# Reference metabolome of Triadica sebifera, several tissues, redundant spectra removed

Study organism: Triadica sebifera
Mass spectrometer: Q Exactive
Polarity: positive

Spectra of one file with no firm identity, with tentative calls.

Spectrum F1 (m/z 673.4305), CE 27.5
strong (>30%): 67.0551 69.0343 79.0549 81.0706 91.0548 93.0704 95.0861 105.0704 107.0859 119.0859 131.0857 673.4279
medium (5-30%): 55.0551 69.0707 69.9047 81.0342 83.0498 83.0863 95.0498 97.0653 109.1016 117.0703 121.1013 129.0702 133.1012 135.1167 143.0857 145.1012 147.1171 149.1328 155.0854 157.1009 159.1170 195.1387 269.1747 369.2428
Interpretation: Fragments with one fitting formula: 159.1170 C12H15+, 157.1009 C12H13+, 155.0854 C12H11+, 149.1328 C11H17+, 147.1171 C11H15+, 145.1012 C11H13+, 143.0857 C11H11+, 135.1167 C10H15+, 133.1012 C10H13+, 131.0857 C10H11+, 129.0702 C10H9+, 121.1013 C9H13+, 119.0859 C9H11+, 117.0703 C9H9+, 109.1016 C8H13+, 107.0859 C8H11+, 105.0704 C8H9+, 97.0653 C6H9O+, 95.0861 C7H11+, 93.0704 C7H9+.

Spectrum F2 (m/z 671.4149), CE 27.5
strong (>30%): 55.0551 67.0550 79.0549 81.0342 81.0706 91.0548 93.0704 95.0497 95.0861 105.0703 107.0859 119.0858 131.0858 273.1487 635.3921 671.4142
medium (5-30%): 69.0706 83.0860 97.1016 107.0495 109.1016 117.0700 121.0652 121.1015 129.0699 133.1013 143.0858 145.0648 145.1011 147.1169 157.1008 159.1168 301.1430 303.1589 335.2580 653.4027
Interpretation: Fragments with one fitting formula: 159.1168 C12H15+, 147.1169 C11H15+, 145.1011 C11H13+, 143.0858 C11H11+, 133.1013 C10H13+, 131.0858 C10H11+, 129.0699 C10H9+, 121.1015 C9H13+, 121.0652 C8H9O+, 119.0858 C9H11+, 117.0700 C9H9+, 109.1016 C8H13+, 107.0859 C8H11+, 107.0495 C7H7O+, 105.0703 C8H9+, 97.1016 C7H13+, 95.0497 C6H7O+, 93.0704 C7H9+, 91.0548 C7H7+, 83.0860 C6H11+. Often a marker: 91.0548 (benzyl or tropylium); isomers are possible.

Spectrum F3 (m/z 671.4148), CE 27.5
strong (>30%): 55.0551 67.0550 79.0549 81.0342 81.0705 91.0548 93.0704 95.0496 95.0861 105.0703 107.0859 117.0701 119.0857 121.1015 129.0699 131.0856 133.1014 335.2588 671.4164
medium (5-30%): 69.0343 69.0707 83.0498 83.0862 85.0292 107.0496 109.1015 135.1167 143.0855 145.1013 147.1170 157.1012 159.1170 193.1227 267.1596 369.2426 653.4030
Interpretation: Fragments with one fitting formula: 159.1170 C12H15+, 157.1012 C12H13+, 147.1170 C11H15+, 145.1013 C11H13+, 143.0855 C11H11+, 135.1167 C10H15+, 133.1014 C10H13+, 131.0856 C10H11+, 129.0699 C10H9+, 121.1015 C9H13+, 119.0857 C9H11+, 117.0701 C9H9+, 109.1015 C8H13+, 107.0859 C8H11+, 107.0496 C7H7O+, 105.0703 C8H9+, 95.0861 C7H11+, 95.0496 C6H7O+, 93.0704 C7H9+, 91.0548 C7H7+. Often a marker: 91.0548 (benzyl or tropylium); isomers are possible.

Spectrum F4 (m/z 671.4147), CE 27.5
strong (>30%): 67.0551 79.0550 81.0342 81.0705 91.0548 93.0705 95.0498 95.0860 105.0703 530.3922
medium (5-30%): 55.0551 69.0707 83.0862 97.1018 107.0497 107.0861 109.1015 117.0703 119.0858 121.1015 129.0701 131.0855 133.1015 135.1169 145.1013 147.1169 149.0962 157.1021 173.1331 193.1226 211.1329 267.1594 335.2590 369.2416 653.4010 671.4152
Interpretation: Fragments with one fitting formula: 173.1331 C13H17+, 149.0962 C10H13O+, 147.1169 C11H15+, 145.1013 C11H13+, 135.1169 C10H15+, 133.1015 C10H13+, 131.0855 C10H11+, 129.0701 C10H9+, 121.1015 C9H13+, 119.0858 C9H11+, 117.0703 C9H9+, 109.1015 C8H13+, 107.0861 C8H11+, 107.0497 C7H7O+, 105.0703 C8H9+, 95.0860 C7H11+, 91.0548 C7H7+. Often a marker: 91.0548 (benzyl or tropylium); isomers are possible.

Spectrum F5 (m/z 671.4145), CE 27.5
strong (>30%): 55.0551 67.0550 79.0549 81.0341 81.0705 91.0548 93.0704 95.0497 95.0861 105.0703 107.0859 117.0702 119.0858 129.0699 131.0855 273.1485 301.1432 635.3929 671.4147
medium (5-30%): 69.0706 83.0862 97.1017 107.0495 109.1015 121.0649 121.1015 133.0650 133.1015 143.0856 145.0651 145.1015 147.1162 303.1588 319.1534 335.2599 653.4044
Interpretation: Neutral losses: H2O to 653.4044, 2 H2O to 635.3929. Fragments with one fitting formula: 145.1015 C11H13+, 143.0856 C11H11+, 133.1015 C10H13+, 131.0855 C10H11+, 129.0699 C10H9+, 121.1015 C9H13+, 121.0649 C8H9O+, 119.0858 C9H11+, 117.0702 C9H9+, 109.1015 C8H13+, 107.0859 C8H11+, 107.0495 C7H7O+, 105.0703 C8H9+, 97.1017 C7H13+, 95.0861 C7H11+, 95.0497 C6H7O+, 93.0704 C7H9+, 91.0548 C7H7+, 81.0341 C5H5O+. Often a marker: 91.0548 (benzyl or tropylium); isomers are possible.

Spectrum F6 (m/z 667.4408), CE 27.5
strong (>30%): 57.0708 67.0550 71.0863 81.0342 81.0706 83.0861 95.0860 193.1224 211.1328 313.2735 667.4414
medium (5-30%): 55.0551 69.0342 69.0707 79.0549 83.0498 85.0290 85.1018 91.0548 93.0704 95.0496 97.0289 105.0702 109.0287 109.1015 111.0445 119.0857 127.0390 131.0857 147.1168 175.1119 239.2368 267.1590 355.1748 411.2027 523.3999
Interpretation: Fragments with one fitting formula: 147.1168 C11H15+, 131.0857 C10H11+, 127.0390 C6H7O3+, 119.0857 C9H11+, 111.0445 C6H7O2+, 109.1015 C8H13+, 109.0287 C6H5O2+, 105.0702 C8H9+, 97.0289 C5H5O2+, 95.0860 C7H11+, 95.0496 C6H7O+, 93.0704 C7H9+, 91.0548 C7H7+, 83.0861 C6H11+. Often a marker: 91.0548 (benzyl or tropylium); isomers are possible.

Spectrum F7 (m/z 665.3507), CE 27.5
strong (>30%): 665.3505 [C33H54NaO12+ (precursor)]
medium (5-30%): 67.0551 [C5H7+] 81.0705 [C6H9+] 93.0704 [C7H9+] 453.2098 [C21H34NaO9+]
weak (<5%): 55.0550 [C4H7+] 57.0343 [C3H5O+] 61.0291 [C2H5O2+] 69.0342 [C4H5O+] 69.0706 [C5H9+] 73.0291 [C3H5O2+] 79.0548 [C6H7+] 81.0342 [C5H5O+] 83.0497 [C5H7O+] 85.0292 [C4H5O2+] 91.0395 [C3H7O3+] 91.0548 [C7H7+] 95.0861 [C7H11+] 97.0288 [C5H5O2+] 97.0652 [C6H9O+] 99.0446 [C5H7O2+] 101.0239 [C4H5O3+] 105.0702 [C8H9+] 107.0863 [C8H11+] 109.0650 [C7H9O+] 109.1015 [C8H13+] 119.0859 [C9H11+] 121.1017 [C9H13+] 131.0858 [C10H11+] 133.1014 [C10H13+] 135.0807 [C9H11O+] 149.1334 [C11H17+] 159.1174 [C12H15+] 235.1310 [C12H20NaO3+] 243.0844 [C9H16NaO6+] 275.2013 [C18H27O2+]
Interpretation: Ion C33H54NaO12+, likely [M+Na]+ of C33H54O12; structure open.

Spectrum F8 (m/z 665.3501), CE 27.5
strong (>30%): 665.3505 [C33H54NaO12+ (precursor)]
medium (5-30%): 67.0551 [C5H7+] 81.0705 [C6H9+] 93.0704 [C7H9+] 453.2086 [C21H34NaO9+]
weak (<5%): 55.0550 [C4H7+] 57.0342 [C3H5O+] 61.0292 [C2H5O2+] 69.0344 [C4H5O+] 69.0706 [C5H9+] 73.0291 [C3H5O2+] 79.0548 [C6H7+] 81.0343 [C5H5O+] 83.0498 [C5H7O+] 83.0862 [C6H11+] 85.0289 [C4H5O2+] 91.0394 [C3H7O3+] 91.0547 [C7H7+] 95.0860 [C7H11+] 97.0288 [C5H5O2+] 97.0653 [C6H9O+] 101.0237 [C4H5O3+] 105.0702 [C8H9+] 107.0859 [C8H11+] 109.1014 [C8H13+] 117.0702 [C9H9+] 119.0858 [C9H11+] 121.1015 [C9H13+] 127.0392 [C6H7O3+] 131.0857 [C10H11+] 133.1011 [C10H13+] 135.1167 [C10H15+] 149.1329 [C11H17+] 235.1306 [C12H20NaO3+] 243.0844 [C9H16NaO6+] 275.1998
Interpretation: Ion C33H54NaO12+, likely [M+Na]+ of C33H54O12; structure open.

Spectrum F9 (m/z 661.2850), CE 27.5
strong (>30%): 79.0549 [C6H7+] 93.0704 [C7H9+] 139.0754 [C8H11O2+] 219.1015 [C13H15O3+]
medium (5-30%): 55.0186 [C3H3O+] 55.0550 [C4H7+] 67.0550 [C5H7+] 69.0341 [C4H5O+] 81.0340 [C5H5O+] 81.0705 [C6H9+] 85.0291 [C4H5O2+] 86.0971 91.0547 [C7H7+] 95.0496 [C6H7O+] 95.0861 [C7H11+] 100.1124 105.0697 [C8H9+] 109.0651 [C7H9O+] 111.0808 [C7H11O+] 121.0651 [C8H9O+] 127.0391 [C6H7O3+] 129.0697 [C10H9+] 131.0491 [C9H7O+] 131.0856 [C10H11+] 137.0597 [C8H9O2+] 141.0700 [C11H9+] 151.0754 [C9H11O2+] 153.0180 [C7H5O4+] 159.0806 [C11H11O+] 169.0650 [C12H9O+] 174.0676 [C11H10O2+•] 175.0754 [C11H11O2+] 177.0910 [C11H13O2+] 184.0737 [C9H12O4+•] 189.0914 [C12H13O2+] 201.0908 [C13H13O2+]
Interpretation: Best ion formula, uncertain: C34H45O13+.

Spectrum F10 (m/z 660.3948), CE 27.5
strong (>30%): 67.0550 [C5H7+] 81.0705 [C6H9+] 93.0704 [C7H9+] 269.1746 [C15H25O4+] 463.3051 [C27H43O6+ loss of C6H15NO6]
medium (5-30%): 55.0551 [C4H7+] 57.0343 [C3H5O+] 69.0707 [C5H9+] 79.0549 [C6H7+] 83.0861 [C6H11+] 91.0548 [C7H7+] 95.0861 [C7H11+] 97.0652 [C6H9O+] 105.0702 [C8H9+] 107.0859 [C8H11+] 121.1014 [C9H13+] 131.0855 [C10H11+] 133.1013 [C10H13+] 135.1168 [C10H15+] 149.1324 [C11H17+] 159.1166 [C12H15+] 195.1377 [C12H19O2+]
weak (<5%): 57.0707 71.0497 81.0340 83.0496 85.0651 95.0499 [C6H7O+] 99.0807 109.1013 111.0805 117.0703 [C9H9+] 177.1271 [C12H17O+] 251.1644 464.3097
Interpretation: Ion C33H58NO12+, likely [M+NH4]+ of C33H54O12; structure open.

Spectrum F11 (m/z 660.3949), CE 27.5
strong (>30%): 81.0705 [C6H9+] 93.0704 [C7H9+] 269.1748 [C15H25O4+] 463.3056 [C27H43O6+ loss of C6H15NO6]
medium (5-30%): 55.0551 [C4H7+] 67.0550 [C5H7+] 69.0706 [C5H9+] 79.0550 [C6H7+] 83.0861 [C6H11+] 91.0548 [C7H7+] 95.0860 [C7H11+] 105.0701 [C8H9+] 107.0859 [C8H11+] 117.0702 [C9H9+] 121.1013 [C9H13+] 131.0855 [C10H11+] 133.1011 [C10H13+] 135.1173 [C10H15+] 149.1328 [C11H17+] 159.1167 [C12H15+] 195.1382 [C12H19O2+] 445.2936
weak (<5%): 57.0343 [C3H5O+] 61.0293 71.0500 81.0341 83.0498 [C5H7O+] 85.0290 [C4H5O2+] 95.0498 [C6H7O+] 97.0653 [C6H9O+] 97.1020 109.1016 111.0809 119.0857 [C9H11+] 143.0856 464.3089
Interpretation: Ion C33H58NO12+, likely [M+NH4]+ of C33H54O12; structure open.

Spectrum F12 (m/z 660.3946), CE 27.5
strong (>30%): 67.0550 [C5H7+] 81.0705 [C6H9+] 93.0704 [C7H9+] 269.1746 [C15H25O4+] 463.3053 [C27H43O6+ loss of C6H15NO6]
medium (5-30%): 55.0551 [C4H7+] 57.0343 [C3H5O+] 61.0292 [C2H5O2+] 69.0707 [C5H9+] 79.0549 [C6H7+] 83.0861 [C6H11+] 85.0291 [C4H5O2+] 91.0548 [C7H7+] 95.0861 [C7H11+] 97.0653 [C6H9O+] 107.0859 [C8H11+] 117.0702 [C9H9+] 121.1013 [C9H13+] 131.0858 [C10H11+] 133.1015 [C10H13+] 149.1325 [C11H17+] 159.1170 [C12H15+] 195.1382 [C12H19O2+]
weak (<5%): 81.0342 83.0498 [C5H7O+] 85.0654 91.0397 [C3H7O3+] 95.0496 97.0289 [C5H5O2+] 105.0702 [C8H9+] 111.0809 135.1167 [C10H15+] 177.1272 [C12H17O+] 193.0495 213.1486 464.3143
Interpretation: Ion C33H58NO12+, likely [M+NH4]+ of C33H54O12; structure open.

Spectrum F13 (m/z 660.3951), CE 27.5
strong (>30%): 67.0550 [C5H7+] 81.0706 [C6H9+] 93.0704 [C7H9+] 269.1747 [C15H25O4+] 463.3053 [C27H43O6+ loss of C6H15NO6]
medium (5-30%): 55.0552 [C4H7+] 57.0344 [C3H5O+] 61.0293 [C2H5O2+] 69.0707 [C5H9+] 79.0549 [C6H7+] 83.0862 [C6H11+] 85.0291 [C4H5O2+] 91.0548 [C7H7+] 95.0860 [C7H11+] 97.0289 [C5H5O2+] 97.0653 [C6H9O+] 105.0704 [C8H9+] 107.0859 [C8H11+] 117.0702 [C9H9+] 121.1014 [C9H13+] 131.0856 [C10H11+] 133.1015 [C10H13+] 135.1171 [C10H15+] 149.1326 [C11H17+] 159.1168 [C12H15+] 195.1378 [C12H19O2+]
weak (<5%): 69.0343 [C4H5O+] 71.0499 81.0344 [C5H5O+] 83.0498 91.0396 [C3H7O3+] 95.0498 [C6H7O+] 111.0809 [C7H11O+] 123.1169 [C9H15+] 177.1275 464.3096
Interpretation: Ion C33H58NO12+, likely [M+NH4]+ of C33H54O12; structure open.

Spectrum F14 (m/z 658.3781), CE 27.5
strong (>30%): 67.0550 [C5H7+] 79.0548 [C6H7+] 81.0342 [C5H5O+] 81.0705 [C6H9+] 83.0859 [C6H11+] 91.0548 [C7H7+] 93.0704 [C7H9+] 95.0858 [C7H11+] 105.0702 [C8H9+] 107.0858 [C8H11+] 193.1222 [C12H17O2+] 267.1595 [C15H23O4+] 269.1746 [C15H25O4+] 461.2895 [C27H41O6+ loss of C6H15NO6] 479.3010 [C27H43O7+ loss of C6H13NO5]
medium (5-30%): 55.0551 [C4H7+] 57.0344 [C3H5O+] 69.0344 [C4H5O+] 83.0498 [C5H7O+] 85.0290 [C4H5O2+] 95.0497 [C6H7O+] 97.0290 [C5H5O2+] 109.0652 [C7H9O+] 111.0807 [C7H11O+] 117.0701 [C9H9+] 119.0858 [C9H11+] 121.1013 [C9H13+] 131.0857 [C10H11+] 133.1013 [C10H13+] 147.1168 [C11H15+] 149.1331 [C11H17+] 195.1381 [C12H19O2+] 211.1334 [C12H19O3+] 285.1704 [C15H25O5+] 413.2157 623.3417 [C33H51O11+ loss of H2O + NH3]
Interpretation: Tentatively the lipid MGDG 24:5;O2 (C33H52O12, [M+NH4]+).

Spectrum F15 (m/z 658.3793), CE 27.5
strong (>30%): 79.0549 [C6H7+] 81.0705 [C6H9+] 93.0705 [C7H9+] 105.0703 [C8H9+] 107.0860 [C8H11+] 119.0859 [C9H11+] 133.1014 [C10H13+] 145.1012 [C11H13+] 163.1118 [C11H15O+] 175.1481 [C13H19+]
medium (5-30%): 55.0550 [C4H7+] 67.0552 [C5H7+] 69.0707 [C5H9+] 81.0341 [C5H5O+] 83.0499 [C5H7O+] 91.0548 [C7H7+] 95.0497 [C6H7O+] 95.0861 [C7H11+] 99.0446 [C5H7O2+] 109.0649 [C7H9O+] 121.1012 [C9H13+] 131.0854 [C10H11+] 135.1172 [C10H15+] 137.0600 [C8H9O2+] 159.1169 [C12H15+] 173.0959 [C12H13O+] 187.1116 [C13H15O+] 191.1062 [C12H15O2+] 193.1591 [C13H21O+] 205.1225 [C13H17O2+] 215.1068 [C14H15O2+] 233.1171 [C14H17O3+] 251.1293 377.1592 395.1682 413.1806 [C20H29O9+]
Interpretation: Best ion formula, uncertain: C33H56NO12+.

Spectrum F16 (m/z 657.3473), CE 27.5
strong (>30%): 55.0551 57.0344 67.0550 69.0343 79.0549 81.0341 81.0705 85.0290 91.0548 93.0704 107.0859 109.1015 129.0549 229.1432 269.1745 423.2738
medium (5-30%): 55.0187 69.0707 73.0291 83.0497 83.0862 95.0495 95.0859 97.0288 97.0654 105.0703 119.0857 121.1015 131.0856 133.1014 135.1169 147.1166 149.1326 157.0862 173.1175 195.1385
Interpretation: Fragments with one fitting formula: 173.1175 C9H17O3+, 157.0862 C8H13O3+, 149.1326 C11H17+, 147.1166 C11H15+, 135.1169 C10H15+, 133.1014 C10H13+, 131.0856 C10H11+, 129.0549 C6H9O3+, 121.1015 C9H13+, 119.0857 C9H11+, 109.1015 C8H13+, 107.0859 C8H11+, 105.0703 C8H9+, 97.0288 C5H5O2+, 95.0859 C7H11+, 95.0495 C6H7O+, 93.0704 C7H9+, 85.0290 C4H5O2+, 83.0497 C5H7O+.
